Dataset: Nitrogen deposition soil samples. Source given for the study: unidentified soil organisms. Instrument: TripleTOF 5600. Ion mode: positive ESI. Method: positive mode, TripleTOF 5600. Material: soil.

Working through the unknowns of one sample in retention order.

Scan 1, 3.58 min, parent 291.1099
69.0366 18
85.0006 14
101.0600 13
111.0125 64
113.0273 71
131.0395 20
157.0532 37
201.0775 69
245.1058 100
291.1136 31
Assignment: Precursor loses CH2O2 to 245.1058. No confident formula. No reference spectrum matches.

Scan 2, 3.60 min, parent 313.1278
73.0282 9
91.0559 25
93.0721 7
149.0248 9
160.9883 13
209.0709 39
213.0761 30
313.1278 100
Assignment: Best ion formula, uncertain: C13H22NaO7+. This scan alone may not settle the call.

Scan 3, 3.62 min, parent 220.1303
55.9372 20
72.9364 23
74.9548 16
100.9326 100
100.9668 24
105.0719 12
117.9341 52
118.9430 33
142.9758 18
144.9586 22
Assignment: The ion is C11H19NNaO2+. This ion alone may not settle the call. Some main peaks are unassigned, so the spectrum may be mixed.

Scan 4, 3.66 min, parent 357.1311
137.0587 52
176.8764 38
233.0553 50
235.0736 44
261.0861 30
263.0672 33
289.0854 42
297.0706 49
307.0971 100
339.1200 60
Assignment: Best ion formula, uncertain: C20H21O6+. This scan alone may not settle the call.

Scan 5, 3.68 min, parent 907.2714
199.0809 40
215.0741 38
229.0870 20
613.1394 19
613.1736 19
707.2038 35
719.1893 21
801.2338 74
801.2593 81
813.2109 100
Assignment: [M+H]+ of C56H42O12; a weak lead is Oc1ccc(C2Oc3cc(O)c4c(c3C2c2cc(O)cc(O)c2)C2C(c3ccc(O)cc3)c3c(O)cc(O)cc3C3c5c(cc(O)cc5C2C4c2ccc(O)cc2)OC3c2ccc(O)cc2)cc1 or something close to it. Likely class: 2-arylbenzofuran flavonoids. This scan alone may not settle the call. Estimated probability 0.52.
Candidates for C56H42O12 [M+H]+, with the chance of each: Hopeaphenol, Oc1ccc(C2Oc3cc(O)cc4c3C2c2cc(O)cc(O)c2C(c2ccc(O)cc2)C4C2c3cc(O)cc4c3C(c3cc(O)cc(O)c3C2c2ccc(O)cc2)C(c2ccc(O)cc2)O4)cc1 30%; Oc1ccc(C2Oc3cc(O)c4c(c3C2c2cc(O)cc(O)c2)C2C(c3ccc(O)cc3)c3c(O)cc(O)cc3C3c5c(cc(O)cc5C2C4c2ccc(O)cc2)OC3c2ccc(O)cc2)cc1 15%; Vaticanol B, Oc1ccc(C2Oc3cc(O)cc(C4c5c(O)cc6c7c5C(C(c5ccc(O)cc5)c5c(O)cc(O)cc5C7C(c5ccc(O)cc5)O6)C4c4ccc(O)cc4)c3C2c2cc(O)cc(O)c2)cc1 8%; Oc1ccc(C2Oc3cc(O)c4c5c3C2c2cc(O)cc(O)c2C(c2ccc(O)cc2)C5c2c(O)cc(O)c3c2C(C4c2ccc(O)cc2)C(c2cc(O)cc(O)c2)C3c2ccc(O)cc2)cc1 8%; Oc1ccc(C2Oc3cc(O)c4c(c3C2c2cc(O)cc(O)c2)C2C(c3ccc(O)cc3)c3c(O)cc5c(c3C2C4c2ccc(O)cc2)C(c2cc(O)cc(O)c2)C(c2ccc(O)cc2)O5)cc1 4%; something else 35%
Peak formulas, by exact mass: 199.0809 C6H15O7+; 229.0870 C14H13O3+; 613.1736 C34H29O11+; 707.2038 C47H31O7+; 719.1893 C44H31O10+ (C12H12O2 lost); 801.2338 C49H37O11+ (C7H6O lost); 813.2109 C53H33O9+ (C3H10O3 lost)

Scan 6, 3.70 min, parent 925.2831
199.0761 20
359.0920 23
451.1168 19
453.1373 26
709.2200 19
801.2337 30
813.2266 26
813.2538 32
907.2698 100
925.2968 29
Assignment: [M+H]+ of C56H44O13; a weak lead is Kobophenol A, Oc1ccc(C2Oc3cc(O)cc(C4c5c(cc(O)cc5C5C(c6ccc(O)cc6)OC(c6ccc(O)cc6)C5c5cc(O)cc(O)c5)OC4c4ccc(O)cc4)c3C2c2cc(O)cc(O)c2)cc1 or something close to it. Likely class: 2-arylbenzofuran flavonoids. Estimated probability 0.50.
Candidates for C56H44O13 [M+H]+, with the chance of each: Kobophenol A, Oc1ccc(C2Oc3cc(O)cc(C4c5c(cc(O)cc5C5C(c6ccc(O)cc6)OC(c6ccc(O)cc6)C5c5cc(O)cc(O)c5)OC4c4ccc(O)cc4)c3C2c2cc(O)cc(O)c2)cc1 15%; Oc1ccc(C(O)C2c3c(C4c5cc(O)cc6c5C(c5cc(O)cc(O)c5C4c4ccc(O)cc4)C(c4ccc(O)cc4)O6)c(O)cc(O)c3C(c3ccc(O)cc3)C2c2cc(O)cc(O)c2)cc1 6%; Oc1ccc(C(O)C2c3c4c(cc(O)c3C(c3ccc(O)cc3)C2c2cc(O)cc(O)c2)OC(c2ccc(O)cc2)C4c2cc(O)cc3c2C(c2cc(O)cc(O)c2)C(c2ccc(O)cc2)O3)cc1 (in silico) 5%; something else 74%
Peak formulas, by exact mass: 199.0761 C13H11O2+; 359.0920 C22H15O5+; 451.1168 C28H19O6+; 453.1373 C21H25O11+; 709.2200 C47H33O7+; 801.2337 C49H37O11+ (C7H8O2 lost); 907.2698 C56H43O12+ (H2O lost); 925.2968 C56H45O13+ (precursor)

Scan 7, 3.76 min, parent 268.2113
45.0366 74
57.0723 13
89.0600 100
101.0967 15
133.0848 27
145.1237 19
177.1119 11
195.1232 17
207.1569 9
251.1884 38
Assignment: The ion is C12H30NO5+. This ion alone may not settle the call.

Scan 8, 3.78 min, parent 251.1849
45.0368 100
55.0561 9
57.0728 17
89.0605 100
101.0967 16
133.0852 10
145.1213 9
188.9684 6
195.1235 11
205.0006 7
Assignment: The ion is C12H27O5+. Likely class: Organooxygen compounds. Estimated probability 1.00.
Peak formulas, by exact mass: 89.0605 C4H9O2+ (C8H18O3 lost); 101.0967 C6H13O+ (C6H14O4 lost); 133.0852 C6H13O3+ (C6H14O2 lost); 145.1213 C8H17O2+ (C4H10O3 lost); 195.1235 C8H19O5+ (C4H8 lost)
